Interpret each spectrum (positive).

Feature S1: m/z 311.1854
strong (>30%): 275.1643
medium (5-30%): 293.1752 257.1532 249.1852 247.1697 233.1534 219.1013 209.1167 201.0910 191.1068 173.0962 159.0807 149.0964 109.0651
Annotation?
Ion C17H27O5+, likely [M+H]+ of C17H26O5; structure open. RT 8.8 min.

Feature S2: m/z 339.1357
strong (>30%): 303.1602 [C18H23O4+ (loss of HCl)] 243.1382 [C16H19O2+ (loss of C2H5ClO2)] 159.1168 [C12H15+] 157.1011 [C12H13+] 151.0754 [C9H11O2+] 145.1012 133.1013 131.0858 [C10H11+] 121.1016 [C9H13+] 119.0859 [C9H11+] 107.0860 [C8H11+] 105.0703 [C8H9+] 95.0862 [C7H11+] 93.0704 [C7H9+]
Best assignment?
Best ion formula, uncertain: C18H24ClO4+. RT 8.8 min.

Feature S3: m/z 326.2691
strong (>30%): 308.2585 181.1588 [C12H21O+] 82.0658 [C5H8N+]
medium (5-30%): 309.1703 290.2480 119.0859 [C9H11+] 112.0761 [C6H10NO+] 110.0604 [C6H8NO+] 97.1018 [C7H13+] 95.0861 [C7H11+] 94.0656 [C6H8N+] 93.0704 [C7H9+] 81.0706 [C6H9+] 80.0501 [C5H6N+]
Best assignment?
Composition C19H36NO3+; not identified further. RT 8.8 min.

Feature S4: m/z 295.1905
strong (>30%): 277.1798 137.0598 [C8H9O2+]
medium (5-30%): 295.1908 [C17H27O4+ precursor] 249.1848 231.1743 [C16H23O+ (loss of CH2O2 + H2O)] 203.1794 [C15H23+ (loss of C2H4O4)] 175.1118 [C12H15O+] 161.0961 [C11H13O+] 147.1169 [C11H15+] 111.0444 [C6H7O2+] 81.0705 [C6H9+]
weak (<5%): 135.1169 [C10H15+] 121.1014 [C9H13+] 109.0651 [C7H9O+]
Annotation?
Ion C17H27O4+, likely [M+H]+ of C17H26O4; structure open. RT 8.9 min.

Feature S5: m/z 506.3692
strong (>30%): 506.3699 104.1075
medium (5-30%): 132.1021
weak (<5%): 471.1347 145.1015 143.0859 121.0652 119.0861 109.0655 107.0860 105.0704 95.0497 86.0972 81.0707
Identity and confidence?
Low-mass fragments fit 132.1021 C6H14NO2+, 104.1075 C5H14NO+. Possible markers: 104.1075 (choline). Ranked ion formulas (unconfirmed): C26H52NO8+ (score 0.78, explains 86%). RT 8.9 min.

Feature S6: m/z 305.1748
strong (>30%): 305.1746 [C18H25O4+ precursor] 287.1642
medium (5-30%): 269.1539 [C18H21O2+ (loss of 2 H2O)] 259.1693 [C17H23O2+ (loss of CH2O2)] 245.1534 245.1173 [C15H17O3+ (loss of C3H8O)] 227.1432 [C16H19O+ (loss of C2H6O3)] 203.1071 [C13H15O2+] 171.1172 [C13H15+] 161.0960 [C11H13O+] 159.1170 [C12H15+] 151.0755 [C9H11O2+] 119.0860 [C9H11+] 107.0859 [C8H11+]
Best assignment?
Composition C18H25O4+; not identified further. RT 8.9 min.

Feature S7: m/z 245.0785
strong (>30%): 245.0791 [C12H14NaO4+ precursor] 227.1433 227.1072 203.1068 199.1490 199.1118 185.1330 185.0960 159.1173 157.1013 143.0854 [C11H11+] 131.0860 [C10H11+]
medium (5-30%): 171.1171 119.0862 [C9H11+]
What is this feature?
Best ion formula, uncertain: C12H14NaO4+. RT 8.9 min.

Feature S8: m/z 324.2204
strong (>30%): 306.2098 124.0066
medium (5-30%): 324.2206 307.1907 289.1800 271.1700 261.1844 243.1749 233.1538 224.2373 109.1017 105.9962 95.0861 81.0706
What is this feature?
Ion C15H34NO4S+, likely [M+H]+ of C15H33NO4S; structure open. RT 8.9 min.

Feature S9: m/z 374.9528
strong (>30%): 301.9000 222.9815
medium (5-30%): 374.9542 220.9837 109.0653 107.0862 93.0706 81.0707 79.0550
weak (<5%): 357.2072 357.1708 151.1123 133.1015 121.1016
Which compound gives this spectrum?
Low-mass fragments fit 109.0653 C7H9O+, 107.0862 C8H11+, 93.0706 C7H9+, 81.0707 C6H9+, 79.0550 C6H7+. RT 9.0 min.

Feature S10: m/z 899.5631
strong (>30%): 881.5535 [C50H77N2O11+ (loss of H2O)] 299.1967 252.1598 [C14H22NO3+] 170.0813 [C8H12NO3+] 134.0603 [C8H8NO+] 130.1229 [C7H16NO+] 123.0444 [C7H7O2+] 112.1125 [C7H14N+] 95.0497 [C6H7O+] 81.0706 [C6H9+]
medium (5-30%): 899.5652 [C50H79N2O12+ precursor] 189.1274 [C13H17O+] 95.0862 [C7H11+] 81.0342 [C5H5O+]
Best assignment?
Best ion formula, uncertain: C50H79N2O12+. RT 9.0 min.

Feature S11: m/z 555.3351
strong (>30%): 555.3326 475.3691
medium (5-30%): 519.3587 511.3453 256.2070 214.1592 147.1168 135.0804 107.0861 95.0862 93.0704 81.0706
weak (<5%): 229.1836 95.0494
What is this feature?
Low-mass fragments fit 107.0861 C8H11+, 95.0862 C7H11+, 93.0704 C7H9+, 81.0706 C6H9+. RT 9.0 min.

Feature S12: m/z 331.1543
strong (>30%): 331.1540 [C19H23O5+ precursor]
medium (5-30%): 313.1803 313.1433 303.1602 [C18H23O4+ (loss of CO)] 285.1857 285.1493 [C18H21O3+ (loss of CH2O2)] 275.0916 [C15H15O5+ (loss of C4H8)] 253.1225 [C17H17O2+ (loss of C2H6O3)] 229.0862 [C14H13O3+] 201.0910 [C13H13O2+] 173.0961 [C12H13O+] 135.0442 [C8H7O2+] 133.1016 119.0860 [C9H11+]
Identity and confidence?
Composition C19H23O5+; not identified further. RT 9.0 min.
Structure candidates for C19H22O5 [M+H]+, most likely first: (-)2 -epi-5-Deoxy-strigol, CC1=CC(OC=C2C(=O)OC3C4=C(CCCC4(C)C)CC23)OC1=O 7% | Ineleganolide, C=C(C)C1CC(=O)C2C3OC4(C)CC5OC(=O)C(C2C1)C5C4C3=O 3% | CC12CCC3C(C(=O)C4OC45C(=O)CCCC35C=O)C1CCC2=O 3% | none of these 87%

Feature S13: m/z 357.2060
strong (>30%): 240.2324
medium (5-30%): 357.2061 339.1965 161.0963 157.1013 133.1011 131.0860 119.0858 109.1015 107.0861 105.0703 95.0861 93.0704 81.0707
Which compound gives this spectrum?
Best ion formula, uncertain: C22H29O4+. Possibly formed in the source. Some main peaks are unassigned, so the spectrum may be mixed. RT 9.0 min.

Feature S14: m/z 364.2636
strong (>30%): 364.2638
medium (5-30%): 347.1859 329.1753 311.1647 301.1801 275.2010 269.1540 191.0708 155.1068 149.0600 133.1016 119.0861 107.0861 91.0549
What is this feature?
Low-mass fragments fit 155.1068 C9H15O2+, 119.0861 C9H11+, 107.0861 C8H11+, 91.0549 C7H7+. Possible markers: 91.0549 (benzyl or tropylium). RT 9.1 min.

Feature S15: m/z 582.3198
strong (>30%): 184.0736 [C5H15NO4P+] 104.1075 [C5H14NO+]
medium (5-30%): 582.3198 [C30H49NO8P+ precursor] 125.0001 [C2H6O4P+] 86.0971 [C5H12N+]
weak (<5%): 564.3098 [C30H47NO7P+ (loss of H2O)] 131.0858 119.0860 105.0702 95.0861 95.0497 93.0703 91.0547 79.0549
What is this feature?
Best ion formula, uncertain: C30H49NO8P+. RT 9.1 min.

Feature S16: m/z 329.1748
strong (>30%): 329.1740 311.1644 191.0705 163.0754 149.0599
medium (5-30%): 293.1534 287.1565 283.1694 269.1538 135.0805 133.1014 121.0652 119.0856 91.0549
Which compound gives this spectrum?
Mass differences fit H2O to 311.1644, CH2O2 to 283.1694, C2H4O2 to 269.1538. Low-mass fragments fit 135.0805 C9H11O+, 121.0652 C8H9O+, 119.0856 C9H11+, 91.0549 C7H7+. Possible markers: 91.0549 (benzyl or tropylium). RT 9.1 min.

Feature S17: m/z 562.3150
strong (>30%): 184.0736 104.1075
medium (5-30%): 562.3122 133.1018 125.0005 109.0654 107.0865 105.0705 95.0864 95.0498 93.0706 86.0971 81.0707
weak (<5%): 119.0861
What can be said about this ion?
Low-mass fragments fit 109.0654 C7H9O+, 105.0705 C8H9+, 104.1075 C5H14NO+, 95.0864 C7H11+, 95.0498 C6H7O+, 93.0706 C7H9+, 86.0971 C5H12N+, 81.0707 C6H9+. Possible markers: 104.1075 (choline). Ranked ion formulas (unconfirmed): C27H49NO9P+ (score 0.49, explains 100%). RT 9.1 min.

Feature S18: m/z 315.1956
strong (>30%): 315.1961 [C20H27O3+ precursor] 297.1843
medium (5-30%): 297.1494 269.1872 269.1541 [C18H21O2+ (loss of C2H6O)] 251.1801 [C19H23+ (loss of CH2O2 + H2O)] 241.0977 209.1329 [C16H17+] 171.1168 [C13H15+] 159.1173 [C12H15+] 135.0803 [C9H11O+] 133.1015 119.0859 [C9H11+] 107.0860 [C8H11+]
Annotation?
Composition C20H27O3+; not identified further. RT 9.1 min.

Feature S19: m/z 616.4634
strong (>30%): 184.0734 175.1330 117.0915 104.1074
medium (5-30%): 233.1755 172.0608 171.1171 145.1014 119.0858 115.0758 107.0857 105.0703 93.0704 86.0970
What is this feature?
Low-mass fragments fit 171.1171 C13H15+, 119.0858 C9H11+, 117.0915 C6H13O2+, 115.0758 C6H11O2+, 107.0857 C8H11+, 105.0703 C8H9+, 104.1074 C5H14NO+, 93.0704 C7H9+, 86.0970 C5H12N+. Possible markers: 104.1074 (choline). RT 9.2 min.

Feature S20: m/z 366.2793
strong (>30%): 366.2792 [C25H36NO+ precursor]
medium (5-30%): 349.2015 348.2693 [C25H34N+ (loss of H2O)] 331.1903 313.1800 285.1848 145.1014 138.1279 [C9H16N+] 136.1120 [C9H14N+] 119.0857 [C9H11+] 107.0858 [C8H11+] 105.0702 [C8H9+] 93.0705 [C7H9+] 84.0816 [C5H10N+]
What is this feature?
Best ion formula, uncertain: C25H36NO+. This scan alone may not settle the call. RT 9.2 min.

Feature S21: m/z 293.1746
strong (>30%): 237.1122 [C13H17O4+ (loss of C4H8)] 209.1174 [C12H17O3+ (loss of C5H8O)]
medium (5-30%): 293.1755 [C17H25O4+ precursor] 219.1016 [C13H15O3+ (loss of C4H10O)] 195.1016 [C11H15O3+ (loss of C6H10O)] 191.1068 [C12H15O2+] 181.0497 [C9H9O4+] 153.0548 [C8H9O3+] 111.0444 [C6H7O2+]
weak (<5%): 265.1797 181.1224 [C11H17O2+] 163.0389 [C9H7O3+] 149.0962 [C10H13O+] 125.0599 [C7H9O2+]
Annotation?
Ion C17H25O4+, likely [M+H]+ of C17H24O4; structure open. RT 9.2 min.

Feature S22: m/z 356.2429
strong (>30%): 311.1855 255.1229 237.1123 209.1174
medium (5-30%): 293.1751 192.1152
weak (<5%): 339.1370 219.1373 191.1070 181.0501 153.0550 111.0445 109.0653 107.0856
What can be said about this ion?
Ion C19H34NO5+, likely [M+NH4]+ of C19H30O5; structure open. RT 9.2 min.

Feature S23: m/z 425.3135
strong (>30%): 284.2954 [C18H38NO+] 266.2842 81.0706 [C6H9+]
medium (5-30%): 145.1012 119.0858 [C9H11+] 109.1016 [C8H13+] 109.0651 [C7H9O+] 107.0861 [C8H11+] 105.0702 [C8H9+] 95.0861 [C7H11+] 95.0498 [C6H7O+] 93.0705 [C7H9+] 91.0548 [C7H7+] 79.0550 [C6H7+]
Best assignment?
Ion C20H46N2O5P+, likely [M+H]+ of C20H45N2O5P; structure open. RT 9.2 min.
Structure candidates for C20H45N2O5P [M+H]+, most likely first: CCCCCCCCCCCCCCCC(O)C(N)COP(=O)(O)OCCN (in silico) 10% | none of these 90%

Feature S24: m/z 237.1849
strong (>30%): 237.1836 [C15H25O2+ precursor] 219.1740 219.1374 209.1172 191.1066 177.1275 [C12H17O+ (loss of C3H8O)] 173.1322 [C13H17+ (loss of C2H8O2)] 161.1326 [C12H17+ (loss of C3H8O2)] 159.1169 [C12H15+ (loss of C3H10O2)] 121.1015 [C9H13+] 111.0444 [C6H7O2+] 109.1017 [C8H13+] 107.0860 [C8H11+] 95.0859 [C7H11+]
What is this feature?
Composition C15H25O2+; not identified further. This scan alone may not settle the call. RT 9.3 min.

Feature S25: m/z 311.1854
strong (>30%): 237.1123 [C13H17O4+ (loss of C4H10O)] 209.1174 [C12H17O3+]
medium (5-30%): 293.1762 [C17H25O4+ (loss of H2O)] 255.1227 191.1068 [C12H15O2+] 153.0548 [C8H9O3+]
weak (<5%): 311.1897 [C17H27O5+ precursor] 219.1019 181.1224 181.0495 163.1119 125.0598 111.0445 [C6H7O2+] 91.0549
What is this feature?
Best ion formula, uncertain: C17H27O5+. RT 9.3 min.

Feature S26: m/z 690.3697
strong (>30%): 257.1900 239.1795 [C18H23+] 229.1952 [C17H25+] 215.1795 [C16H23+] 173.1326 [C13H17+] 159.1169 [C12H15+] 145.1013 133.1014 131.0857 [C10H11+] 119.0858 [C9H11+] 105.0703 [C8H9+] 91.0396 [C3H7O3+] 85.0291 [C4H5O2+]
medium (5-30%): 213.1639 [C16H21+]
Which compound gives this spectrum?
Best ion formula, uncertain: C33H56NO14+. RT 9.3 min.

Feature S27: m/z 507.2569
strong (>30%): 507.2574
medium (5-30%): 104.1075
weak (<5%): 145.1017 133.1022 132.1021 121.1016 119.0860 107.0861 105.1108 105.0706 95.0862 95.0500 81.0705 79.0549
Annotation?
Composition C25H40NaO9+; not identified further. This ion alone may not settle the call. RT 9.3 min.

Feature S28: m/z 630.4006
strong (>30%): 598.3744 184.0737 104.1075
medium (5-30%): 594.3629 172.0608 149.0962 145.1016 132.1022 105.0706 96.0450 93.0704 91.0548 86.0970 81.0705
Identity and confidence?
Ranked ion formulas (unconfirmed): C36H56NO8+ (score 0.80, explains 93%). If C36H56NO8+: assigned ions: 598.3744 C35H52NO7+, 172.0608 C7H10NO4+, 149.0962 C10H13O+, 132.1022 C6H14NO2+, 105.0706 C8H9+, 104.1075 C5H14NO+, 96.0450 C5H6NO+, 93.0704 C7H9+, 91.0548 C7H7+, 86.0970 C5H12N+, 81.0705 C6H9+. RT 9.3 min.

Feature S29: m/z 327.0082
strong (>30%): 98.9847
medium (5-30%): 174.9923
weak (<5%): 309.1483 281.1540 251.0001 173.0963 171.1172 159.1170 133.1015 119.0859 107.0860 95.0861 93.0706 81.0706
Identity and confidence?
Best ion formula, uncertain: C9H19Cl3O4P+. RT 9.3 min.

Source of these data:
Source given for the study: environmental samples
Instrument: Q Exactive
Preparation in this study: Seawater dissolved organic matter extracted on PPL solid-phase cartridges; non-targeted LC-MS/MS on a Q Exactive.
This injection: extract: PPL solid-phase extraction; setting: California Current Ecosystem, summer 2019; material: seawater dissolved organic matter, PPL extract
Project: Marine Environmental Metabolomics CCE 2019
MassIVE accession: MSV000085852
